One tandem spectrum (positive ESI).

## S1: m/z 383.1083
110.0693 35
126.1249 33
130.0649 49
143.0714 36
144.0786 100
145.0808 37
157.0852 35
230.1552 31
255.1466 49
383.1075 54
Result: Fragments with one fitting formula: 157.0852 C8H13O3+, 130.0649 C9H8N+. Formula: undetermined. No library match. tR 7.3 min.

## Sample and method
Species: Xenorhabdus
Acquired on: impact
Preparation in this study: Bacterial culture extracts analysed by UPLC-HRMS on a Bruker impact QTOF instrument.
Data set: Xenorhabdus Photorhabdus GoetheUni
Keywords: Xenorhabdus, Photorhabus
